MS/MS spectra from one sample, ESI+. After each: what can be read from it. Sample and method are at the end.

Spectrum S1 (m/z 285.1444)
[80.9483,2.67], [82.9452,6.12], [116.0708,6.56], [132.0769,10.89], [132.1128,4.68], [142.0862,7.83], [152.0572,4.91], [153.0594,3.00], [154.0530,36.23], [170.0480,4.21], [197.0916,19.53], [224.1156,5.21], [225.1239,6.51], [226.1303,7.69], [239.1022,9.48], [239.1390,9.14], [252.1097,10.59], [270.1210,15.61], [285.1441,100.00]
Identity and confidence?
Ion formula probably C13H21N2O5+. This ion alone may not settle the call. Confidence 0.69. Retention 40 s.
Peak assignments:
- 116.0708 C5H10NO2+
- 142.0862 C7H12NO2+
- 154.0530 C10H6N2+•
- 170.0480 C10H6N2O+•
- 197.0916 C9H13N2O3+ (C4H8O2 lost)
- 224.1156 C11H16N2O3+•
- 225.1239 C11H17N2O3+ (C2H4O2 lost)
- 239.1022 C11H15N2O4+ (C2H6O lost)
- 239.1390 C12H19N2O3+ (CH2O2 lost)
- 270.1210 C12H18N2O5+•
- 285.1441 C13H21N2O5+ (precursor)

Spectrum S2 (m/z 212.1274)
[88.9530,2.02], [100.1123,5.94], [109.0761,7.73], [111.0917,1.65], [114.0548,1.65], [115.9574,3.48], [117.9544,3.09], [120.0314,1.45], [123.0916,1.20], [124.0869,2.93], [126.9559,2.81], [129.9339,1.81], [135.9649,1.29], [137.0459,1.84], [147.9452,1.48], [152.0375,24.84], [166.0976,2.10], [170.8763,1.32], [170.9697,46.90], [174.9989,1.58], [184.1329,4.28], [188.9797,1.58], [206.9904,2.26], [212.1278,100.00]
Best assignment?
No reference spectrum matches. Formula: undetermined. Retention 41 s.

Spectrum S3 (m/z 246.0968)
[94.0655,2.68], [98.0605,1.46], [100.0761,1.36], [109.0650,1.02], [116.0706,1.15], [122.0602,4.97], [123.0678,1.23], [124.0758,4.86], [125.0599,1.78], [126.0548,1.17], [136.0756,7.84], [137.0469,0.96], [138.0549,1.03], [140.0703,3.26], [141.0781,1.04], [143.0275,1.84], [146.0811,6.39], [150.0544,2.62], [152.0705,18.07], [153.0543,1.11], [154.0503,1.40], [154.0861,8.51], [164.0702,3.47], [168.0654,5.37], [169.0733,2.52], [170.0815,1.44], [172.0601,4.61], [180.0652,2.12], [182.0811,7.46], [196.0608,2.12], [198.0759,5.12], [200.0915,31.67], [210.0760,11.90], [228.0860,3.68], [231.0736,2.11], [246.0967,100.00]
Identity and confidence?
Tentatively Mycosporine glycine, COC1=C(NCC(=O)O)CC(O)(CO)CC1=O (C10H15NO6, [M+H]+). Class: Carboxylic acids and derivatives. Confidence 0.53. Retention 41 s.
Chance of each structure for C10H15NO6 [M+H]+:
- Mycosporine glycine, COC1=C(NCC(=O)O)CC(O)(CO)CC1=O, p=0.53
- none of these, p=0.47
Peak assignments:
- 94.0655 C6H8N+
- 98.0605 C5H8NO+
- 100.0761 C5H10NO+
- 122.0602 C7H8NO+
- 124.0758 C7H10NO+
- 125.0599 C7H9O2+
- 136.0756 C8H10NO+
- 140.0703 C7H10NO2+
- 146.0811 C6H12NO3+
- 150.0544 C8H8NO2+ (C2H8O4 lost)
- 152.0705 C8H10NO2+ (C2H6O4 lost)
- 154.0503 C7H8NO3+ (C3H8O3 lost)
- 154.0861 C8H12NO2+ (C2H4O4 lost)
- 164.0702 C9H10NO2+ (CH6O4 lost)
- 168.0654 C8H10NO3+ (C2H6O3 lost)
- 170.0815 C8H12NO3+ (C2H4O3 lost)
- 172.0601 C7H10NO4+ (C3H6O2 lost)
- 180.0652 C9H10NO3+ (CH6O3 lost)
- 182.0811 C9H12NO3+ (CH2O2 + H2O lost)
- 196.0608 C9H10NO4+ (CH6O2 lost)
- 198.0759 C9H12NO4+ (CH4O2 lost)
- 200.0915 C9H14NO4+ (CH2O2 lost)
- 210.0760 C10H12NO4+ (2 H2O lost)
- 246.0967 C10H16NO6+ (precursor)

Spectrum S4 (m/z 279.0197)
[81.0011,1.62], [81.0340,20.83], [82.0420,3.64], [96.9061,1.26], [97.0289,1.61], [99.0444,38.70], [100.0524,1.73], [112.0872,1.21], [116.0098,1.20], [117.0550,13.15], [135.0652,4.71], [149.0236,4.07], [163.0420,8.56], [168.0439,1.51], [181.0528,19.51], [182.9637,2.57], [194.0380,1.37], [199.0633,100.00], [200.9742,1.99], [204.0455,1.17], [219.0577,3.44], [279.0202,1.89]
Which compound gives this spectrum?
Ion formula probably C6H15O8S2+. Confidence 0.73. Retention 42 s.
Peak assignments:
- 81.0340 C5H5O+
- 99.0444 C5H7O2+
- 117.0550 C5H9O3+
- 135.0652 C5H11O4+
- 181.0528 C6H13O4S+ (H2O4S lost)
- 199.0633 C6H15O5S+ (SO3 lost)
- 279.0202 C6H15O8S2+ (precursor)

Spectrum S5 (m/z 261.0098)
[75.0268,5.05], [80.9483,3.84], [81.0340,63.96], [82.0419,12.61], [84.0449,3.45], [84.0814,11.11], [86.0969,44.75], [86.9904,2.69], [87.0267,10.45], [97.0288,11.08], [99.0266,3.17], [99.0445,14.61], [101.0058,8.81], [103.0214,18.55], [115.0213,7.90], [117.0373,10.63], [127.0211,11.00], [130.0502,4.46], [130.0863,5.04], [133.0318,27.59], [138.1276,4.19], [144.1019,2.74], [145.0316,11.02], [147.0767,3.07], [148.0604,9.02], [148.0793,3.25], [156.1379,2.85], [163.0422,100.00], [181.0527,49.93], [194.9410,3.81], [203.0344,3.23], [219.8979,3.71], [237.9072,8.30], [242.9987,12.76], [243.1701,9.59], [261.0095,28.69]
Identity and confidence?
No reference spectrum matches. Formula: undetermined. Neutral losses: SO3 to 181.0527. Retention 48 s.

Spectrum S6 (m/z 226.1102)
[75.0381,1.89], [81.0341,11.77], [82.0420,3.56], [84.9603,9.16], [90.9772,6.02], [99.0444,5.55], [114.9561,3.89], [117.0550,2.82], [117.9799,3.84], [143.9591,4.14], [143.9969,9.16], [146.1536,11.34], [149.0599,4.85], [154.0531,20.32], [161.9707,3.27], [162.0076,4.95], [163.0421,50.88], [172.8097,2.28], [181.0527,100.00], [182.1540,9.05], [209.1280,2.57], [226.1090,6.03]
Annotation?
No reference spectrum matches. Tentative formulas, best first: C8H20NO4S+ 0.36. Neutral losses: C2H7N to 181.0527, SO3 to 146.1536. Retention 49 s.

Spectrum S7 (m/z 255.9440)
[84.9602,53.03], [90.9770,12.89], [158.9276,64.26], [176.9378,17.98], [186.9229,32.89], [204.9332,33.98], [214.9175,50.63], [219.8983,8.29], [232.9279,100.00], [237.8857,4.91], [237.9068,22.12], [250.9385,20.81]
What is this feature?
Reads as inorganic or metal-containing ion. Confidence 0.80. Retention 92 s.

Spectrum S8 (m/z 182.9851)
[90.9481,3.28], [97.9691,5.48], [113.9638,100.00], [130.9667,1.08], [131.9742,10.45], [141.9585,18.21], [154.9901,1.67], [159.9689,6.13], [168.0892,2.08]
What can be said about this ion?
Reads as inorganic or metal-containing ion. Confidence 0.80. Retention 153 s.

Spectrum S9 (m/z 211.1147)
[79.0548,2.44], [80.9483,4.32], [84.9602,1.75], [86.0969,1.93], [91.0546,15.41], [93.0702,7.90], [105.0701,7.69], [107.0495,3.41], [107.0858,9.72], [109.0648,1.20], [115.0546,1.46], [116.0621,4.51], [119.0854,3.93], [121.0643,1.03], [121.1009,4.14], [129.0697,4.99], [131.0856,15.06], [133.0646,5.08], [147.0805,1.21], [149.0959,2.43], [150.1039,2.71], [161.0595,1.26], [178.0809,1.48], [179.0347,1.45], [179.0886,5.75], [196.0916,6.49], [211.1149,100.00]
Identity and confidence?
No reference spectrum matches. Formula: undetermined. Neutral losses: CH4O to 179.0886. Retention 156 s.

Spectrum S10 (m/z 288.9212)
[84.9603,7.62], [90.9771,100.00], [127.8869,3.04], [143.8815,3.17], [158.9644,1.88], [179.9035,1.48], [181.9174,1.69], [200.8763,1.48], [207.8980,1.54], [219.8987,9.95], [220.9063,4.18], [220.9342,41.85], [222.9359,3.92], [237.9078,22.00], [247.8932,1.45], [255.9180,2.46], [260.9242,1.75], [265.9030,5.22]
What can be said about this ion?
Reads as inorganic or metal-containing ion. Confidence 0.80. Retention 164 s.

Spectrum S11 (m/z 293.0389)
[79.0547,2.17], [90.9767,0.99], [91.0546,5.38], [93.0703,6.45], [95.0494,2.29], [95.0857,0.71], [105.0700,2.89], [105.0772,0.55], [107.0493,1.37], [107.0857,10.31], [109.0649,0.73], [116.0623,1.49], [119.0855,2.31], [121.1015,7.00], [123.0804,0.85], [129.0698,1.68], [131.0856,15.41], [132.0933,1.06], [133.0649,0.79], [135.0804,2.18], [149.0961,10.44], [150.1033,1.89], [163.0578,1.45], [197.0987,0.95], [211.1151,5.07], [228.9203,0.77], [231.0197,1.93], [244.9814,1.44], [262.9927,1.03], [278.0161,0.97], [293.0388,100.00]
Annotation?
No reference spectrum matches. Tentative formulas, best first: C15H14ClO2S+ 0.35. Retention 190 s.

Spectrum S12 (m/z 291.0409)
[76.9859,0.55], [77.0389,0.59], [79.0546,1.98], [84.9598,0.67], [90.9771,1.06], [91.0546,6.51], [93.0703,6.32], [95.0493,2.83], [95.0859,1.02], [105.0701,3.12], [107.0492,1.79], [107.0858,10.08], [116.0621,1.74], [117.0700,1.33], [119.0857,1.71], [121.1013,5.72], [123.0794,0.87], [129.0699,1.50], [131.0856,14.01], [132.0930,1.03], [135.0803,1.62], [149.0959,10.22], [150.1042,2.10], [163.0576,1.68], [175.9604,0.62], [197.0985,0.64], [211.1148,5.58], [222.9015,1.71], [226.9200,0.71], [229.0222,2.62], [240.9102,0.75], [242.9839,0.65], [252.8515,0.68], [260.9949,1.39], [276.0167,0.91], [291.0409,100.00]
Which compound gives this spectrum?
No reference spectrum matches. Formula: undetermined. Retention 192 s.

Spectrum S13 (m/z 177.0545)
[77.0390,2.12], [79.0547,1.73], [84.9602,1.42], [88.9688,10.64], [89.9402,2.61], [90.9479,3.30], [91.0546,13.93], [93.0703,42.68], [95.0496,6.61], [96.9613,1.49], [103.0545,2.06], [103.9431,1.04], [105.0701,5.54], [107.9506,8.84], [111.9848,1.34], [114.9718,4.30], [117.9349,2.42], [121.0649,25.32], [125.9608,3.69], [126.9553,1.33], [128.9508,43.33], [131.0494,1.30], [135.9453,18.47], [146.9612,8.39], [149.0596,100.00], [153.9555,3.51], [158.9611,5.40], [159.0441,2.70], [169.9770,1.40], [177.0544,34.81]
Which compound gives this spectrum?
Ion formula probably C10H9O3+. Confidence 0.72. Retention 198 s.
Peak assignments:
- 91.0546 C7H7+ (C3H2O3 lost)
- 93.0703 C7H9+ (C3O3 lost)
- 95.0496 C6H7O+ (C4H2O2 lost)
- 105.0701 C8H9+ (C2O3 lost)
- 121.0649 C8H9O+ (C2O2 lost)
- 149.0596 C9H9O2+ (CO lost)
- 177.0544 C10H9O3+ (precursor)

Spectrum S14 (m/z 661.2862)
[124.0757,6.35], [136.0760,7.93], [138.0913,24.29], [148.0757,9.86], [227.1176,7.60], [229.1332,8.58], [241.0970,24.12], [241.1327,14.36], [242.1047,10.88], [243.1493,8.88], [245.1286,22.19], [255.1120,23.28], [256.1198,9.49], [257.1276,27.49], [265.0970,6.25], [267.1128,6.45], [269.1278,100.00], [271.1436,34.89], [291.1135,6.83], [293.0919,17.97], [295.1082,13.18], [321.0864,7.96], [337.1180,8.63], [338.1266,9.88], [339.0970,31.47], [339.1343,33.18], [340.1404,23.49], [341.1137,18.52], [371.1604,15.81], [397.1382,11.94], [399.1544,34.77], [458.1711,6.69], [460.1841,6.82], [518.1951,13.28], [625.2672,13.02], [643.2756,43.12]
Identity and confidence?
Ion formula probably C35H41N4O9+. The call may need more than this one scan. Confidence 0.68. Retention 203 s.
Peak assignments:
- 124.0757 C7H10NO+
- 136.0760 C8H10NO+
- 138.0913 C8H12NO+
- 148.0757 C9H10NO+
- 227.1176 C14H15N2O+
- 229.1332 C14H17N2O+
- 241.0970 C14H13N2O2+
- 242.1047 C14H14N2O2+•
- 243.1493 C15H19N2O+
- 245.1286 C14H17N2O2+
- 265.0970 C16H13N2O2+
- 267.1128 C16H15N2O2+
- 291.1135 C18H15N2O2+
- 293.0919 C17H13N2O3+
- 295.1082 C17H15N2O3+
- 337.1180 C19H17N2O4+
- 339.1343 C19H19N2O4+
- 340.1404 C16H22NO7+
- 341.1137 C18H17N2O5+
- 371.1604 C20H23N2O5+
- 397.1382 C18H23NO9+•
- 399.1544 C18H25NO9+•
- 458.1711 C26H24N3O5+
- 518.1951 C30H30O8+•
- 625.2672 C35H37N4O7+ (2 H2O lost)
- 643.2756 C35H39N4O8+ (H2O lost)

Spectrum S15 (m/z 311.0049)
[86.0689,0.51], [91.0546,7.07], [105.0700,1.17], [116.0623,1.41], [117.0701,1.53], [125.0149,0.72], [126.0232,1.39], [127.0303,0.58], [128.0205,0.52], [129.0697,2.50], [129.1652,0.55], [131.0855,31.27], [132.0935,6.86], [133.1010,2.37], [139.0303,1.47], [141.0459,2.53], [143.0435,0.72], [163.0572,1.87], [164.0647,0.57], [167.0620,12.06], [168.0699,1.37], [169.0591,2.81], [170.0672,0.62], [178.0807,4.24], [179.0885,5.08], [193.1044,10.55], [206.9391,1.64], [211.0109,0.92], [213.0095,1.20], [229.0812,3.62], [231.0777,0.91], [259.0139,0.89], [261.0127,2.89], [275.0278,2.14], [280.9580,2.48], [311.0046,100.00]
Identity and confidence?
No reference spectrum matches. Formula: undetermined. Retention 222 s.

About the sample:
Organism: Stachytarpheta cayennensis
Acquired on: Q Exactive
Method: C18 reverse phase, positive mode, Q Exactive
Latitude and longitude as deposited: 21.64 N, 158.07 W
Material: plant
Extract: methanol-water (4:1)
Project: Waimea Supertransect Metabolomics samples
